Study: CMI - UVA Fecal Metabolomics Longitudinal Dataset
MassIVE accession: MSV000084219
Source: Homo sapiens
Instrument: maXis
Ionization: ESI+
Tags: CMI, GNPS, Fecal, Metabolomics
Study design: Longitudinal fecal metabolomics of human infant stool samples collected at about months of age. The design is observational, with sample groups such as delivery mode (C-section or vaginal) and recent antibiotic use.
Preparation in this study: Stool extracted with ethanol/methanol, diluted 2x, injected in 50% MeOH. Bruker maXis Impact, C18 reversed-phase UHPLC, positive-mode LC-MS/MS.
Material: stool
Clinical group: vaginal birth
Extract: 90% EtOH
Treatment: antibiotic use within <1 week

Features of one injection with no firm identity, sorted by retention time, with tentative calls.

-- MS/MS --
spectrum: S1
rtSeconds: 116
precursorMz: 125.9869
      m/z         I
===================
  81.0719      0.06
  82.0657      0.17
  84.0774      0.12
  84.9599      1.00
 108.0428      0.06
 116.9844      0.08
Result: Reads as inorganic or metal-containing ion. This scan alone may not settle the call. Estimated probability 0.59.

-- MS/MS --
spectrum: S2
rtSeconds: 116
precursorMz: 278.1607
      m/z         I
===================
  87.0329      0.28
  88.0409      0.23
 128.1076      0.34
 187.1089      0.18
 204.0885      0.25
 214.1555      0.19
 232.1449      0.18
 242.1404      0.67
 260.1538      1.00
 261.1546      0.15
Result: Composition C12H24NO6+; not identified further. This scan alone may not settle the call.

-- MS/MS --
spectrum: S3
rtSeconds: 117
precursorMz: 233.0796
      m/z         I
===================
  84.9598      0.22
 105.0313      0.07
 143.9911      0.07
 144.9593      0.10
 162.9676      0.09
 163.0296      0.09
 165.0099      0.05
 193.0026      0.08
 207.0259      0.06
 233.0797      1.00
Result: Composition C11H14NaO4+; not identified further. Another ion of the same compound would help confirm this.

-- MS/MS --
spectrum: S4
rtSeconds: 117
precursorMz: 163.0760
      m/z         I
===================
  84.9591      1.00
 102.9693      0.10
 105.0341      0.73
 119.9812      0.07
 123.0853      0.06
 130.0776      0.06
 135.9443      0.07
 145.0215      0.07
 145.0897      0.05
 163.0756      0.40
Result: Composition C10H11O2+; not identified further.

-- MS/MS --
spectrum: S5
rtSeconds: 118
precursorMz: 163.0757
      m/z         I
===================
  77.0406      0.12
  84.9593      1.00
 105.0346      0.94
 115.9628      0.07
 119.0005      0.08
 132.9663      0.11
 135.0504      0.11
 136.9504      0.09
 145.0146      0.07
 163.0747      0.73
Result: Composition C10H11O2+; not identified further.

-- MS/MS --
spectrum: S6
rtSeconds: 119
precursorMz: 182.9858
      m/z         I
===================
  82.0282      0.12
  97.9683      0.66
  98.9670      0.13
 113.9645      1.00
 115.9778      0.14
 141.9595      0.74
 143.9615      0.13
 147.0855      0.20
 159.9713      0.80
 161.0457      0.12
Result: Reads as inorganic or metal-containing ion. This scan alone may not settle the call. Estimated probability 0.78.

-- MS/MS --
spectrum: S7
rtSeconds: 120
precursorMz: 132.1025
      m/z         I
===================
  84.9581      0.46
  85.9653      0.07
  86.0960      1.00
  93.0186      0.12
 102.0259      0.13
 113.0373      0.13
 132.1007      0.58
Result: Precursor loses CH2O2 to 86.0960. By mass alone: 86.0960 C5H12N+. Often a marker: 86.0960 (leucine or isoleucine immonium); isomers are possible.

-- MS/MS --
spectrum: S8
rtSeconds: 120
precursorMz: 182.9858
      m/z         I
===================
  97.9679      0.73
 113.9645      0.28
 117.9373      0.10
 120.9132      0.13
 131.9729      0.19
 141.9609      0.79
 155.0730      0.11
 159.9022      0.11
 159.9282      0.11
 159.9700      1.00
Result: Reads as inorganic or metal-containing ion. Estimated probability 0.80.

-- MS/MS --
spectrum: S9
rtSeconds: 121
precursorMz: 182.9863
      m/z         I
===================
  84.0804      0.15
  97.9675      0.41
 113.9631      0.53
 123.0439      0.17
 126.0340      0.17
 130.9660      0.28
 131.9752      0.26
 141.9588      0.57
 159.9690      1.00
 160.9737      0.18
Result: Reads as inorganic or metal-containing ion. This scan alone may not settle the call. Estimated probability 0.78.

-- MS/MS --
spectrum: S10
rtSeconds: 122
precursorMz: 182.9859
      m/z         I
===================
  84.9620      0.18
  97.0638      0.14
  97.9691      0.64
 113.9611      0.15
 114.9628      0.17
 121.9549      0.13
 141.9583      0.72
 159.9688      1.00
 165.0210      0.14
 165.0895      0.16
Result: Reads as inorganic or metal-containing ion. This scan alone may not settle the call. Estimated probability 0.78.

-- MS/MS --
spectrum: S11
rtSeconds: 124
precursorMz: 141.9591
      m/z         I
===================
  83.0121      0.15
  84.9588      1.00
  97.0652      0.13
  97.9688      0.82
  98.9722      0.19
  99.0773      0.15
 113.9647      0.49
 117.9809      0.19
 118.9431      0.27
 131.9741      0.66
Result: Reads as inorganic or metal-containing ion. Estimated probability 0.80.

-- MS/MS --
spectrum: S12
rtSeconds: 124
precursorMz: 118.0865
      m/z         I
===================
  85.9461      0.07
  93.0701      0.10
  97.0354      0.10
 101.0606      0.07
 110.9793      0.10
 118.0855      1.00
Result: Best ion formula, uncertain: C5H12NO2+.

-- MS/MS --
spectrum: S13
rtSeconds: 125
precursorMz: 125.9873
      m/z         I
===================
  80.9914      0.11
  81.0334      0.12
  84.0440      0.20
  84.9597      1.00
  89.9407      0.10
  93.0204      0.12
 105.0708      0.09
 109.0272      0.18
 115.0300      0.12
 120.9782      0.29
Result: Probably not a sample metabolite as such: calcium adduct ion, CaC3H4NO2+. This scan alone may not settle the call. Estimated probability 0.78.

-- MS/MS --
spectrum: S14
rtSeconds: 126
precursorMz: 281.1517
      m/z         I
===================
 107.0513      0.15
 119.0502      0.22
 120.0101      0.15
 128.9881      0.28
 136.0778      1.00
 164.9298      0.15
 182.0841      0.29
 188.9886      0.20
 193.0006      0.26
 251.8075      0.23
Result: Best ion formula, uncertain: C14H21N2O4+. This scan alone may not settle the call. Much of the strong signal is not assigned to this ion.

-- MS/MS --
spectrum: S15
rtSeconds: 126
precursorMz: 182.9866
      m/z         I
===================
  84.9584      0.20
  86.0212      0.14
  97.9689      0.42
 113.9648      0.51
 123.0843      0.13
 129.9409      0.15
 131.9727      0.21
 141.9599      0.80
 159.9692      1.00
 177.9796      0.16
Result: Reads as inorganic or metal-containing ion. This scan alone may not settle the call. Estimated probability 0.75.

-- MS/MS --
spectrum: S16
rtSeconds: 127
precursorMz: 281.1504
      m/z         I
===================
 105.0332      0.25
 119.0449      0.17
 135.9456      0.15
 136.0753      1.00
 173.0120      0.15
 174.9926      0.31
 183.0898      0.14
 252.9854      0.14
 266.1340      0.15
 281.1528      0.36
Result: C14H21N2O4+; most likely C14H20N2O4 as [M+H]+. No structure assigned. Much of the strong signal is not assigned to this ion.

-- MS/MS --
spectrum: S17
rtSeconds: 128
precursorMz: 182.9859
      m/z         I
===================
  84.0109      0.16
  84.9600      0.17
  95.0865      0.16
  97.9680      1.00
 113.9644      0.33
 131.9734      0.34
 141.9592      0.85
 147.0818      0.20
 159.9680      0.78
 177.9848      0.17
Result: Reads as inorganic or metal-containing ion. This scan alone may not settle the call. Estimated probability 0.78.

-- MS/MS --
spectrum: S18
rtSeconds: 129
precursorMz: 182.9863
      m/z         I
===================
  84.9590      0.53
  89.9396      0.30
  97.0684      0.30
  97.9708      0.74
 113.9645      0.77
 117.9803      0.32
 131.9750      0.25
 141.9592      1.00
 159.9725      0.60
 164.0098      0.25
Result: Reads as inorganic or metal-containing ion. This scan alone may not settle the call. Estimated probability 0.77.

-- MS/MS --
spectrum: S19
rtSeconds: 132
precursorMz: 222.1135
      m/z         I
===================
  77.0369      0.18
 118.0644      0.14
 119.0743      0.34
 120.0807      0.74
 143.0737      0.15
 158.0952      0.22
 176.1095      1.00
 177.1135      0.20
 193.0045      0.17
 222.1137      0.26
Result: C12H16NO3+; most likely C12H15NO3 as [M+H]+. No structure assigned.

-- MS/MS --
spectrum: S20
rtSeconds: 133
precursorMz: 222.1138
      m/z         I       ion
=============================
  84.9606      0.14
 118.0652      0.20 C8H8N+ (C4H8O3 lost)
 119.0747      0.19
 120.0804      0.63 C8H10N+ (C4H6O3 lost)
 146.9983      0.14
 158.0981      0.31
 176.1080      1.00 C11H14NO+ (CH2O2 lost)
 177.1135      0.13
 179.0182      0.13
 222.1129      0.43 precursor
Result: C12H16NO3+; most likely C12H15NO3 as [M+H]+. No structure assigned. Estimated probability 0.82.

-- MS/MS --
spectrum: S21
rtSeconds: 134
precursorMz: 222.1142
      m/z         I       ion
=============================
  84.9620      0.13
  91.0544      0.10 C7H7+ (C5H9NO3 lost)
 103.0534      0.17 C8H7+ (C4H9NO3 lost)
 119.0695      0.14 C5H11O3+ (C7H5N lost)
 120.0805      0.72 C8H10N+ (C4H6O3 lost)
 143.0729      0.22 C10H9N+•
 158.0954      0.17
 176.1086      1.00 C11H14NO+ (CH2O2 lost)
 177.1133      0.10
 222.1143      0.15 precursor
Result: C12H16NO3+; most likely C12H15NO3 as [M+H]+. No structure assigned. This scan alone may not settle the call. Estimated probability 0.77.

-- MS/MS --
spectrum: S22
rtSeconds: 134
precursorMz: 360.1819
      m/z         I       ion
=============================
 105.0340      0.65  C7H5O+
 105.0687      0.05
 106.0377      0.05
 153.0030      0.05
 158.9288      0.05
 163.0759      1.00 C10H11O2+ (C10H15NO3 lost)
 164.0816      0.25
 177.1154      0.05
 215.1437      0.08 C15H19O+ (C5H7NO4 lost)
 248.1210      0.05
Result: Composition C20H26NO5+; not identified further. This scan alone may not settle the call. Estimated probability 0.96.

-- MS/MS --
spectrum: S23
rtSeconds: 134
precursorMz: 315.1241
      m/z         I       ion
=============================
  77.0373      0.03
 105.0337      0.28  C7H5O+
 149.0605      1.00 C9H9O2+ (C9H10O3 lost)
 150.0629      0.16
Result: [M+H]+ of C18H18O5; best candidate, uncertain: Diethylene glycol dibenzoate, O=C(OCCOCCOC(=O)c1ccccc1)c1ccccc1. Another ion of the same compound would help confirm this. Estimated probability 0.54.

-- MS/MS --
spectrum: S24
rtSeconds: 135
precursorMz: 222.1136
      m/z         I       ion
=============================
  84.9602      0.26
 100.9919      0.12
 105.0348      0.12 C7H5O+ (C5H11NO2 lost)
 118.9422      0.12
 119.0748      0.15
 120.0808      1.00 C8H10N+ (C4H6O3 lost)
 136.9540      0.17
 148.9932      0.11
 176.1074      0.89 C11H14NO+ (CH2O2 lost)
 222.1115      0.19 precursor
Result: C12H16NO3+; most likely C12H15NO3 as [M+H]+. No structure assigned. Estimated probability 0.89.

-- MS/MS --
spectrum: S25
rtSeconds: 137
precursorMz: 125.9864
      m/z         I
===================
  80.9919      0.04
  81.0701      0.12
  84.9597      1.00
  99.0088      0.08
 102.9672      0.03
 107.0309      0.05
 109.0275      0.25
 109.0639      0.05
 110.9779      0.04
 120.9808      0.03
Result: Reads as inorganic or metal-containing ion. Estimated probability 0.80.

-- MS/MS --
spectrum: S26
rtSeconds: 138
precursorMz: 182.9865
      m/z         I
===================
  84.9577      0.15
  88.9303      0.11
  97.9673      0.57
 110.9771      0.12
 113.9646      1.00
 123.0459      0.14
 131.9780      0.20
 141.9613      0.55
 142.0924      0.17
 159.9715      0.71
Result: Reads as inorganic or metal-containing ion. This scan alone may not settle the call. Estimated probability 0.78.

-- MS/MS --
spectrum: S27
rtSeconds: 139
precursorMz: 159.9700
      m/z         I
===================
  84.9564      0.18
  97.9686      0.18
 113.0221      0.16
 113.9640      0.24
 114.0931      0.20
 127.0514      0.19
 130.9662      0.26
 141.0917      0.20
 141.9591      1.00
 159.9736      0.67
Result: Precursor loses H2O to 141.9591, CH2O2 to 113.9640.

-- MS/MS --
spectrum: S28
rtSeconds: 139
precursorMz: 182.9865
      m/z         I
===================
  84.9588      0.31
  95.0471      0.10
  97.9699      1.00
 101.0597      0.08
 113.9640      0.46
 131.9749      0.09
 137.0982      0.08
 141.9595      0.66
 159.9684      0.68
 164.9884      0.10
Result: Reads as inorganic or metal-containing ion. Estimated probability 0.80.

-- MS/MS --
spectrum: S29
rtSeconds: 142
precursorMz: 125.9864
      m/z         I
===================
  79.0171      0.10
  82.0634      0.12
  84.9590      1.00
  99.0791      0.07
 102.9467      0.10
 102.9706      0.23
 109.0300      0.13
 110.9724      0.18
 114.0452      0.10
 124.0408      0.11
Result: Probably not a sample metabolite as such: calcium adduct ion, CaC3H4NO2+. Estimated probability 0.89.

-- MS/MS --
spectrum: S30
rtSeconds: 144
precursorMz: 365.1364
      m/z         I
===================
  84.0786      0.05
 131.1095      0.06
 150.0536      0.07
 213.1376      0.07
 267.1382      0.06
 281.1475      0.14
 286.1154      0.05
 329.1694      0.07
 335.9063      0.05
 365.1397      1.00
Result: Best ion formula, uncertain: C20H22NaO5+. This scan alone may not settle the call.

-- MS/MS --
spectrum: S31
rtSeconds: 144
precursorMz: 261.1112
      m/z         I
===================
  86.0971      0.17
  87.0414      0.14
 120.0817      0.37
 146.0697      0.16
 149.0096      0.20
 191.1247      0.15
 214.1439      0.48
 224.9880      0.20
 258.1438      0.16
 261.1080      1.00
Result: By mass alone: 120.0817 C8H10N+, 86.0971 C5H12N+. Often a marker: 120.0817 (phenylalanine immonium), 86.0971 (leucine or isoleucine immonium); isomers are possible.

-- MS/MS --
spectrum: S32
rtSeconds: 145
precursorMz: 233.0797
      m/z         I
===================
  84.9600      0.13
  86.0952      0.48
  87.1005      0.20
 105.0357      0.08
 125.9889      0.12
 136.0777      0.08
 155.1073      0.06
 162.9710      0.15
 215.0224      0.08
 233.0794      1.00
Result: Unknown.

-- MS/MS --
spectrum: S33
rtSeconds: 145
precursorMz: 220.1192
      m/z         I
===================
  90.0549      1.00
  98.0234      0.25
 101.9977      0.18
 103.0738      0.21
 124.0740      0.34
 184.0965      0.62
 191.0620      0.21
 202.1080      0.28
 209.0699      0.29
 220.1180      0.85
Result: [M+H]+ of C9H17NO5; best candidate, uncertain: pantothenic acid, CC(C)(CO)C(O)C(=O)NCCC(=O)O.

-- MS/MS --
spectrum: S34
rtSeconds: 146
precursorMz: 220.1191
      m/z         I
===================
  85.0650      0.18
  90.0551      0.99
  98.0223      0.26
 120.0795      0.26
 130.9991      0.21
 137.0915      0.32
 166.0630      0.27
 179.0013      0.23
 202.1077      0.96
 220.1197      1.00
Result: [M+H]+ of C9H17NO5; best candidate, uncertain: pantothenic acid, CC(C)(CO)C(O)C(=O)NCCC(=O)O.
